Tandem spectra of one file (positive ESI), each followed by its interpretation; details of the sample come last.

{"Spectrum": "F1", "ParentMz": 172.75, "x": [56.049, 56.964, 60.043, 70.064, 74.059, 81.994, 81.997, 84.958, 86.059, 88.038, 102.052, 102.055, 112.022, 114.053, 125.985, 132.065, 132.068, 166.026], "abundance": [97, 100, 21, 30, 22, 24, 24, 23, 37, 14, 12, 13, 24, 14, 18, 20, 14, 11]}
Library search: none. No formula scored well. RT 2.8 min.

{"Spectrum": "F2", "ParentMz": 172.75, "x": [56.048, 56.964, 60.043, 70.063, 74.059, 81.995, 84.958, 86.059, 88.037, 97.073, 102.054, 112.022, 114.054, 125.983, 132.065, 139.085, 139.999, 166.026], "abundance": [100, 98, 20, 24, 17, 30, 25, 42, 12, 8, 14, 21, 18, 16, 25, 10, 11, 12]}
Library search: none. No formula scored well. RT 2.8 min.

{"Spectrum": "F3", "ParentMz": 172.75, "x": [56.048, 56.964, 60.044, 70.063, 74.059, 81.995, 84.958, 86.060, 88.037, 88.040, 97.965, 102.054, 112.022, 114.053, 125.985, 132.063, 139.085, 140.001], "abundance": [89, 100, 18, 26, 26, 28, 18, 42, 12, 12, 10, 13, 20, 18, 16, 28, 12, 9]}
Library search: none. No formula scored well. RT 2.9 min.

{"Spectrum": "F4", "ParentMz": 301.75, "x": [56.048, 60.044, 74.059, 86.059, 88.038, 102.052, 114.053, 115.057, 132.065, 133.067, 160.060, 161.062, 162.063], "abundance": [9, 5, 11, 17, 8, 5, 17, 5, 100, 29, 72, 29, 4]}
Reads as inorganic or metal-containing ion. This scan alone may not settle the call. RT 2.8 min.

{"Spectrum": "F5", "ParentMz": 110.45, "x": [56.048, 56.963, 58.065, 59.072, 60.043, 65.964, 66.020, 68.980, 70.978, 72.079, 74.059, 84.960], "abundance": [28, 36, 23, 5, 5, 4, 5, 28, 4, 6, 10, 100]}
Reads as inorganic or metal-containing ion. This scan alone may not settle the call. RT 2.8 min.

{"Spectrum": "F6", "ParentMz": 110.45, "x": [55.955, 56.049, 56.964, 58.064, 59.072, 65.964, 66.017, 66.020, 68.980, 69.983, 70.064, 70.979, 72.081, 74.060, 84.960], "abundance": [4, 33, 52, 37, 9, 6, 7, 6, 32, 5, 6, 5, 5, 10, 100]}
Reads as inorganic or metal-containing ion. This scan alone may not settle the call. RT 2.8 min.

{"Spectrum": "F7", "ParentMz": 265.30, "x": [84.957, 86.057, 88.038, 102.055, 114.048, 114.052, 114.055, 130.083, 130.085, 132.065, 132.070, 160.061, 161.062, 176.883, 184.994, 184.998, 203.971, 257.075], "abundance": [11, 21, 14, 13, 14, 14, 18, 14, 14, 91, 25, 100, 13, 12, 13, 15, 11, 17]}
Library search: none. No formula scored well. RT 2.8 min.

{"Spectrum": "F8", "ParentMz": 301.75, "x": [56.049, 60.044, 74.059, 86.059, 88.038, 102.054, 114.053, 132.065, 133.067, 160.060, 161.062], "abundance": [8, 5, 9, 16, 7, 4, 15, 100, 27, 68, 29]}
Reads as inorganic or metal-containing ion. This scan alone may not settle the call. RT 2.8 min.

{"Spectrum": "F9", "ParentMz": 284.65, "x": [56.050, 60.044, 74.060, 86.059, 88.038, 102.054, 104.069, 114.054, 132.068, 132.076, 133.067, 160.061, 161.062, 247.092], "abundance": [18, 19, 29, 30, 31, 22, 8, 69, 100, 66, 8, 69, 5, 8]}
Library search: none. No formula scored well. By mass alone: 74.060 C3H8NO+, 56.050 C3H6N+. RT 2.8 min.

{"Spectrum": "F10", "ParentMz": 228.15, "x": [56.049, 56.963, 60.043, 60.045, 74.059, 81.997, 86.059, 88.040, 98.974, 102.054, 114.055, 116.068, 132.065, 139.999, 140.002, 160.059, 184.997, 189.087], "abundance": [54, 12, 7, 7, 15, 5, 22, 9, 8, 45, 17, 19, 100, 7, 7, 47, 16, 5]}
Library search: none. No formula scored well. By mass alone: 56.049 C3H6N+. RT 2.8 min.

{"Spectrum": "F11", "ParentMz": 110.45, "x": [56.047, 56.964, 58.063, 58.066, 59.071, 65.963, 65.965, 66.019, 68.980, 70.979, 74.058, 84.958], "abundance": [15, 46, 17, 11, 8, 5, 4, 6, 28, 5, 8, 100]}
Reads as inorganic or metal-containing ion. RT 2.8 min.

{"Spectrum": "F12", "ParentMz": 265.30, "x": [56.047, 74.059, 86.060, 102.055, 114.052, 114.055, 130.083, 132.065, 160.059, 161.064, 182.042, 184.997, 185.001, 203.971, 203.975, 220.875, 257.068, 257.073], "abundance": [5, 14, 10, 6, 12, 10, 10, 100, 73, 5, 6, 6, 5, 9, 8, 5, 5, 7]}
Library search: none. No formula scored well. RT 2.8 min.

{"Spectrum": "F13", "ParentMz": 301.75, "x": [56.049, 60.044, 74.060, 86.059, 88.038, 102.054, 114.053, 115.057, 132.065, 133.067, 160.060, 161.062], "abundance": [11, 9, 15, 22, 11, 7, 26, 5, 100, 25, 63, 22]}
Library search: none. No formula scored well. By mass alone: 74.060 C3H8NO+, 56.049 C3H6N+. RT 2.8 min.

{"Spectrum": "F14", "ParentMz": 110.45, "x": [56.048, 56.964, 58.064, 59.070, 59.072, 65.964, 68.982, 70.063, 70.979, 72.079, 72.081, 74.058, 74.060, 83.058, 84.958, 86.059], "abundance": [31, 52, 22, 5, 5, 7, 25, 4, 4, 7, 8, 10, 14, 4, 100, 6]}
Reads as inorganic or metal-containing ion. This scan alone may not settle the call. RT 2.8 min.

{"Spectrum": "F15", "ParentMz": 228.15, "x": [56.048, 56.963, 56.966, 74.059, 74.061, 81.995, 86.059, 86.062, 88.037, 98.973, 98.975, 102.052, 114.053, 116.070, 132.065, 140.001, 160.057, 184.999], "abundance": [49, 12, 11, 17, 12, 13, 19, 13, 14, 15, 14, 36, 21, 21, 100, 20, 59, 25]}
Reads as inorganic or metal-containing ion. This scan alone may not settle the call. RT 2.8 min.

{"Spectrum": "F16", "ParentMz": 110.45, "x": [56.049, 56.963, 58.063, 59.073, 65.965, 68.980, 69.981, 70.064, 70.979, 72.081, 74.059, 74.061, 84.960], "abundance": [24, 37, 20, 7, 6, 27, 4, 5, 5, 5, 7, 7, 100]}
Reads as inorganic or metal-containing ion. This scan alone may not settle the call. RT 2.8 min.

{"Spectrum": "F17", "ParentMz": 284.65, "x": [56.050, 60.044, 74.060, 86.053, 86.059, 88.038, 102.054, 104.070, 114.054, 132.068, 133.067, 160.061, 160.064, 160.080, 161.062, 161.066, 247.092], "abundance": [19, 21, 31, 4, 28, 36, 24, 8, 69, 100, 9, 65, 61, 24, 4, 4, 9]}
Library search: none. No formula scored well. By mass alone: 74.060 C3H8NO+, 56.050 C3H6N+. RT 2.8 min.

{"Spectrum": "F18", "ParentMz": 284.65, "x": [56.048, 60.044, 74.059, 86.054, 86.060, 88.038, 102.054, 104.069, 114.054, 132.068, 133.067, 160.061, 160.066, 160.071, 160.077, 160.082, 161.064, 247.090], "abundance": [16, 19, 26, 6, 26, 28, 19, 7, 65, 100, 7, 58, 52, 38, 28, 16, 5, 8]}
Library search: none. No formula scored well. RT 2.8 min.

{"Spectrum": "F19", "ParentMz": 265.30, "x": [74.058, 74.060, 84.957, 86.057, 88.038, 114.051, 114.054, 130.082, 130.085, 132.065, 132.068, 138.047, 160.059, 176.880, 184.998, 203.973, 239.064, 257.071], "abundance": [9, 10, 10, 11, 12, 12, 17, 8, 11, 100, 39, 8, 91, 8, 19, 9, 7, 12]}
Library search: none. No formula scored well. RT 2.8 min.

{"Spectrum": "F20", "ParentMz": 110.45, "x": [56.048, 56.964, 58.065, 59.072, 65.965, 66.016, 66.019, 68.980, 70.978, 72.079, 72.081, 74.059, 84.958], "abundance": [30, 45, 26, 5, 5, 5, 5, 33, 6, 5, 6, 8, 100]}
Reads as inorganic or metal-containing ion. This scan alone may not settle the call. RT 2.8 min.

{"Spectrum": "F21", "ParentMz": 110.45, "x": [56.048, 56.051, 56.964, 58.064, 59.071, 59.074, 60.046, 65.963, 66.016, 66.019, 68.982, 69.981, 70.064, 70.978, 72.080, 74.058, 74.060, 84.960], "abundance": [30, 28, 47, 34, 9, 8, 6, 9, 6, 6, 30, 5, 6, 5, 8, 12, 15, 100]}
Reads as inorganic or metal-containing ion. This scan alone may not settle the call. RT 2.9 min.

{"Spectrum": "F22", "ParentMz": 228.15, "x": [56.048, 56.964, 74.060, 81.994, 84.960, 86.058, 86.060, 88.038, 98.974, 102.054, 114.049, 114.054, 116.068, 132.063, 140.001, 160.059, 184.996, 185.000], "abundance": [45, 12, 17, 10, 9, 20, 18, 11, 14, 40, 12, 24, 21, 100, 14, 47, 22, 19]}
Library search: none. No formula scored well. RT 2.8 min.

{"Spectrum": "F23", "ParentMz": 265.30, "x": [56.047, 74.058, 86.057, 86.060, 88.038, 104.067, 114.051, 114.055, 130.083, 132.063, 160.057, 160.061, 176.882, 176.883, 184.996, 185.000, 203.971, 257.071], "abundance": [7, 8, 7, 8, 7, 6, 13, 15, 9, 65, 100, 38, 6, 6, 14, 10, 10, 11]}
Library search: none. No formula scored well. RT 2.8 min.

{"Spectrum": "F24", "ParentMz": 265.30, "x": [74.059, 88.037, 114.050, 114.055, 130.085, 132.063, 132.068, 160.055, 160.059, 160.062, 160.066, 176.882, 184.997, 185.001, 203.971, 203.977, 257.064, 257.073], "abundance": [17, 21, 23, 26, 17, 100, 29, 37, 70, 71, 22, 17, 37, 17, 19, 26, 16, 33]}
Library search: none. No formula scored well. RT 2.8 min.

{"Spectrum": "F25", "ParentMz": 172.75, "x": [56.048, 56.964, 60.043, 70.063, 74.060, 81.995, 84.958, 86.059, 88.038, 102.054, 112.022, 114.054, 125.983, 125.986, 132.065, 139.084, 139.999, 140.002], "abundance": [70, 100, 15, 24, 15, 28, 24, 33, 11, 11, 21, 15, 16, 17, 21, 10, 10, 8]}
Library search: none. No formula scored well. RT 2.8 min.

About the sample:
Species named by the depositors: Water
Material: drinking water passive sampler extract
Method: in-house method, reversed-phase LC-HRMS
